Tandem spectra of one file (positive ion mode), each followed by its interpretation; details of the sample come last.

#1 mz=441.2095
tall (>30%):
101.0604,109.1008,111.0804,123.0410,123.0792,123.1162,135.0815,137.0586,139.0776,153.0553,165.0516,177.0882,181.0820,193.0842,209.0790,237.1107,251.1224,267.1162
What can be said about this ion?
Ion formula probably C20H34NaO9+. This scan alone may not settle the call. Eluted at 5.6 min.
Annotated peaks: 101.0604 C5H9O2+ | 109.1008 C8H13+ | 111.0804 C7H11O+ | 123.1162 C9H15+ | 153.0553 C8H9O3+ | 165.0516 C7H10NaO3+ | 177.0882 C9H14NaO2+

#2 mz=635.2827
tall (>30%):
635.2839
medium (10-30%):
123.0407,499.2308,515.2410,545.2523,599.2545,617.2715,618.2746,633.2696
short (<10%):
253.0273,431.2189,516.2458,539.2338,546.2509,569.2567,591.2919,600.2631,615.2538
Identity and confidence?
Ion formula probably C34H44NaO10+. Eluted at 4.8 min.
Annotated peaks: 591.2919 C33H44NaO8+ | 617.2715 C34H42NaO9+ | 635.2839 C34H44NaO10+ (precursor)

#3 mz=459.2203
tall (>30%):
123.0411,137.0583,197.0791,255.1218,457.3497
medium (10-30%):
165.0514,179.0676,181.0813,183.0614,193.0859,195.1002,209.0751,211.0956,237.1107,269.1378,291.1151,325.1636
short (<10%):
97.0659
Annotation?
Probably not a sample metabolite as such: magnesium adduct ion, MgC16H38N3O8Cl+. Eluted at 6.9 min.

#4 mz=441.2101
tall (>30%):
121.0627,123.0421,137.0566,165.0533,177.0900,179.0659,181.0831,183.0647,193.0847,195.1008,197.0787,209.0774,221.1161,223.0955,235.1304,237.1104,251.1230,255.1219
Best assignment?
Likely formula C20H34O9 ([M+Na]+, ion C20H34NaO9+). This scan alone may not settle the call. Eluted at 6.9 min.
Annotated peaks: 165.0533 C9H9O3+ | 177.0900 C11H13O2+ | 179.0659 C8H12NaO3+ | 183.0647 C9H11O4+ | 193.0847 C11H13O3+ | 223.0955 C12H15O4+ | 251.1230 C12H20NaO4+

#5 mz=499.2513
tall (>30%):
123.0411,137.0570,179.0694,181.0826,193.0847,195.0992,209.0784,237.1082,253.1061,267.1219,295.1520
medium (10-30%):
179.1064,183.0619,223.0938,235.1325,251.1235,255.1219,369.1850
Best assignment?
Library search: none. Formula candidates: C23H40NaO10+ 0.12. Eluted at 6.8 min.

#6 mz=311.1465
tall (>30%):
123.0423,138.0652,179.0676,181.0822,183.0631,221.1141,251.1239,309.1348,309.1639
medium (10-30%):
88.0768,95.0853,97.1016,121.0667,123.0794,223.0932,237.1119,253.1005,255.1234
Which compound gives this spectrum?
Likely formula C14H24O6 ([M+Na]+, ion C14H24NaO6+). This scan alone may not settle the call. Eluted at 6.8 min.
Annotated peaks: 95.0853 C7H11+ | 97.1016 C7H13+ | 179.0676 C8H12NaO3+ | 183.0631 C7H12NaO4+ | 221.1141 C11H18NaO3+ | 223.0932 C10H16NaO4+ | 251.1239 C12H20NaO4+

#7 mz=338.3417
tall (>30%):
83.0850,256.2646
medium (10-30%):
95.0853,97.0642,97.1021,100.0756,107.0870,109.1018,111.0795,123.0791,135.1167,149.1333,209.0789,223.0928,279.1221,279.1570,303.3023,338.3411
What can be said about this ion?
A weak lead: FA 22:1 amide, C22H43NO, [M+H]+. Eluted at 6.8 min.
Annotated peaks: 83.0850 C6H11+ | 95.0853 C7H11+ | 97.0642 C6H9O+ | 97.1021 C7H13+ | 100.0756 C5H10NO+ | 109.1018 C8H13+ | 111.0795 C7H11O+ | 135.1167 C10H15+ | 149.1333 C11H17+ | 256.2646 C16H34NO+ | 303.3023 C22H39+ | 338.3411 C22H44NO+ (precursor)

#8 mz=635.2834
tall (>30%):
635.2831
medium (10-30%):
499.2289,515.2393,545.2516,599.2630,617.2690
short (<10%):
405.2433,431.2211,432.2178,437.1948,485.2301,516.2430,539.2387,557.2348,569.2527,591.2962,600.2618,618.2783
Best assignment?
Ion formula probably C34H44NaO10+. Eluted at 4.7 min.
Annotated peaks: 557.2348 C28H38NaO10+ | 591.2962 C33H44NaO8+ | 617.2690 C34H42NaO9+ | 635.2831 C34H44NaO10+ (precursor)

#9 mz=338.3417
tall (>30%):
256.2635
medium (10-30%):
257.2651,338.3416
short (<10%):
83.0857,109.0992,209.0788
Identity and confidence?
[M+H]+ of C22H43NO; probably N-cyclohexylhexadecanamide, CCCCCCCCCCCCCCCC(=O)NC1CCCCC1 or a near isomer. Eluted at 6.7 min.
Ranked candidates for C22H43NO [M+H]+: N-cyclohexylhexadecanamide, CCCCCCCCCCCCCCCC(=O)NC1CCCCC1: 72% | not listed: 28%
Annotated peaks: 83.0857 C6H11+ | 256.2635 C16H34NO+ | 338.3416 C22H44NO+ (precursor)

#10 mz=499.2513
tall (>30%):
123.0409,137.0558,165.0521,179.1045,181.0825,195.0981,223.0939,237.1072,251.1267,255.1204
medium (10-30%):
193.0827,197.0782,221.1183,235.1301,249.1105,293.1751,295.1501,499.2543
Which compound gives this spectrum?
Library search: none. Formula candidates: C23H40NaO10+ 0.15. Eluted at 6.2 min.

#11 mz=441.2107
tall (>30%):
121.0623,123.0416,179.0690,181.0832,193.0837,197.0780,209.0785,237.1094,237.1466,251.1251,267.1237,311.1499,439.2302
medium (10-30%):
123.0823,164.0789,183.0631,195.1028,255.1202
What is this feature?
Likely formula C20H34O9 ([M+Na]+, ion C20H34NaO9+). This scan alone may not settle the call. Eluted at 6.8 min.
Annotated peaks: 179.0690 C10H11O3+ | 183.0631 C7H12NaO4+ | 193.0837 C9H14NaO3+ | 267.1237 C14H19O5+ | 311.1499 C16H23O6+

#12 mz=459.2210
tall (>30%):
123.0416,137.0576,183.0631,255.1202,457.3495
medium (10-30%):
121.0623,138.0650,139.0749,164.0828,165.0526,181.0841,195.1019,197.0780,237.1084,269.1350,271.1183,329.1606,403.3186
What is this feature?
Probably not a sample metabolite as such: magnesium adduct ion, MgC16H38N3O8Cl+. Eluted at 7.0 min.

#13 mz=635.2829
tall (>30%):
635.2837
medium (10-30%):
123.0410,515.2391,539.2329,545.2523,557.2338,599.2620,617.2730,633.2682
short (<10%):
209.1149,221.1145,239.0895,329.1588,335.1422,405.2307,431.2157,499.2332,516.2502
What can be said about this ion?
Ion formula probably C34H44NaO10+. This scan alone may not settle the call. Eluted at 4.8 min.
Annotated peaks: 209.1149 C10H18NaO3+ | 221.1145 C11H18NaO3+ | 431.2157 C26H32NaO4+ | 557.2338 C28H38NaO10+ | 617.2730 C34H42NaO9+ | 635.2837 C34H44NaO10+ (precursor)

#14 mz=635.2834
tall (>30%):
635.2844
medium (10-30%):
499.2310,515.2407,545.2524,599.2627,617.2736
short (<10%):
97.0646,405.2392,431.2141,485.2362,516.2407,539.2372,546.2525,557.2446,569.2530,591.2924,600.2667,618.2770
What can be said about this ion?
Ion formula probably C34H44NaO10+. This scan alone may not settle the call. Eluted at 4.7 min.
Annotated peaks: 97.0646 C6H9O+ | 591.2924 C33H44NaO8+ | 617.2736 C34H42NaO9+ | 635.2844 C34H44NaO10+ (precursor)

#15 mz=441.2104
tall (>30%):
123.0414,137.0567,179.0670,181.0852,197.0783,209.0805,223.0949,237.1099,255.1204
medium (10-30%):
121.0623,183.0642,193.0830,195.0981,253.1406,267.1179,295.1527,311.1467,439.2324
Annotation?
Likely formula C20H34O9 ([M+Na]+, ion C20H34NaO9+). This scan alone may not settle the call. Eluted at 6.9 min.
Annotated peaks: 179.0670 C8H12NaO3+ | 183.0642 C9H11O4+ | 193.0830 C9H14NaO3+ | 253.1406 C12H22NaO4+ | 267.1179 C12H20NaO5+

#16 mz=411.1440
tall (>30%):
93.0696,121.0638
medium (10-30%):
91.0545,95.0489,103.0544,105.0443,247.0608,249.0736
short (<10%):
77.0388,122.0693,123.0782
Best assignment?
[M+H]+ of C23H22O7; best candidate, uncertain: Epicocconone, CC=CC=CC=CC(=O)C=C(O)C1=C2C=C3CC(CO)OC=C3C(=O)C2(C)OC1=O. Eluted at 4.7 min.
Ranked candidates for C23H22O7 [M+H]+: Epicocconone, CC=CC=CC=CC(=O)C=C(O)C1=C2C=C3CC(CO)OC=C3C(=O)C2(C)OC1=O: 63% | not listed: 37%
Annotated peaks: 77.0388 C6H5+ | 91.0545 C7H7+ | 93.0696 C7H9+ | 95.0489 C6H7O+ | 103.0544 C8H7+ | 247.0608 C13H11O5+ | 249.0736 C13H13O5+

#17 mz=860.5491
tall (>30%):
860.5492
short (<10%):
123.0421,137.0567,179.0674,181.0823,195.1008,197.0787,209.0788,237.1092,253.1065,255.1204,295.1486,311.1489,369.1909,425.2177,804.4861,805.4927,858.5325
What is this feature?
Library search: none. No formula scored well. Precursor loses C4H8 to 804.4861. Eluted at 6.9 min.

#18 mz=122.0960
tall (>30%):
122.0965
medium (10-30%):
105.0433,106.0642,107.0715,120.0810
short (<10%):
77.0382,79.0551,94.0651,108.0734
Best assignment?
Likely formula C8H11N ([M+H]+, ion C8H12N+). Eluted at 6.7 min.
Ranked candidates for C8H11N [M+H]+: 2,4,6-Trimethylpyridine, Cc1cc(C)nc(C)c1: 21% | 3,5-Xylidine, Cc1cc(C)cc(N)c1: 4% | 2,3-Xylidine, Cc1cccc(N)c1C: 3% | 2,4-Dimethylaniline, Cc1ccc(N)c(C)c1: 3% | not listed: 69%
Annotated peaks: 77.0382 C6H5+ | 79.0551 C6H7+ | 94.0651 C6H8N+ | 106.0642 C7H8N+ | 122.0965 C8H12N+ (precursor)

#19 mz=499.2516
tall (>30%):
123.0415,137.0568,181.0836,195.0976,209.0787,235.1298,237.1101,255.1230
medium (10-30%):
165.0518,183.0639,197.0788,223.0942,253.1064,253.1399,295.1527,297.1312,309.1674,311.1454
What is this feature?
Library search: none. Formula candidates: C23H40NaO10+ 0.15. Eluted at 6.9 min.

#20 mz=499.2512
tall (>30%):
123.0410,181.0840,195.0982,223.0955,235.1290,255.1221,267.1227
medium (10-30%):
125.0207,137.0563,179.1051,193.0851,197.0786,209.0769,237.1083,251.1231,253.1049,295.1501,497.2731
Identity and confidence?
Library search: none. Formula candidates: C23H40NaO10+ 0.13. Eluted at 6.9 min.

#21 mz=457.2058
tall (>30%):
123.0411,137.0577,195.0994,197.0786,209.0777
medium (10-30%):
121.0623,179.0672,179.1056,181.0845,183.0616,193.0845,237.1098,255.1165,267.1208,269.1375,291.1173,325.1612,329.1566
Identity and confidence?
Likely formula C20H34O10 ([M+Na]+, ion C20H34NaO10+). This scan alone may not settle the call. Eluted at 6.9 min.
Annotated peaks: 179.0672 C8H12NaO3+ | 179.1056 C11H15O2+ | 183.0616 C7H12NaO4+ | 291.1173 C14H20NaO5+ | 325.1612 C15H26NaO6+

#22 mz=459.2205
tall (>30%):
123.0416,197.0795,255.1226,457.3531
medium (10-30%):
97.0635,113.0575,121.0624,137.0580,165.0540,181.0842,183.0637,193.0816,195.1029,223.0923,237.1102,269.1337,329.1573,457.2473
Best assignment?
Probably not a sample metabolite as such: magnesium adduct ion, MgC16H38N3O8Cl+. Eluted at 7.0 min.

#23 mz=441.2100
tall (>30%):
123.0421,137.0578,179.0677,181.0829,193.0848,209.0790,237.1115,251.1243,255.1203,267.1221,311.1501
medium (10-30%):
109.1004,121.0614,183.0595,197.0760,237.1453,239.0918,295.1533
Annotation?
Likely formula C20H34O9 ([M+Na]+, ion C20H34NaO9+). This scan alone may not settle the call. Eluted at 6.8 min.
Annotated peaks: 109.1004 C8H13+ | 179.0677 C8H12NaO3+ | 193.0848 C11H13O3+ | 237.1453 C12H22NaO3+ | 239.0918 C12H15O5+ | 251.1243 C12H20NaO4+ | 267.1221 C14H19O5+ | 311.1501 C16H23O6+

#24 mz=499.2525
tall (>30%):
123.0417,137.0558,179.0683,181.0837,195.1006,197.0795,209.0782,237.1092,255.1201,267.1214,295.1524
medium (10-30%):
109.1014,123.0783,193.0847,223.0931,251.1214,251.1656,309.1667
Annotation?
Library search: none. No formula scored well. Low-mass fragments fit 109.1014 C8H13+. Eluted at 6.1 min.

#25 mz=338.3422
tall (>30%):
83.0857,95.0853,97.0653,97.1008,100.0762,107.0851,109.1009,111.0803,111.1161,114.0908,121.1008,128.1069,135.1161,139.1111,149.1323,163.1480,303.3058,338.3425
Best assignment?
Likely formula C22H43NO ([M+H]+, ion C22H44NO+). Eluted at 6.8 min.
Annotated peaks: 83.0857 C6H11+ | 95.0853 C7H11+ | 97.0653 C6H9O+ | 97.1008 C7H13+ | 100.0762 C5H10NO+ | 107.0851 C8H11+ | 109.1009 C8H13+ | 111.0803 C7H11O+ | 111.1161 C8H15+ | 114.0908 C6H12NO+ | 121.1008 C9H13+ | 128.1069 C7H14NO+ | 135.1161 C10H15+ | 139.1111 C9H15O+ | 149.1323 C11H17+ | 163.1480 C12H19+ | 303.3058 C22H39+ | 338.3425 C22H44NO+ (precursor)

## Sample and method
Mass spectrometer: impact HD
Preparation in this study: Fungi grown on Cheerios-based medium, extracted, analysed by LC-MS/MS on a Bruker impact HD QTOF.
Run type: medium control
Medium: Cheerios-based medium
Method: LC-MS/MS, Bruker impact HD
Project: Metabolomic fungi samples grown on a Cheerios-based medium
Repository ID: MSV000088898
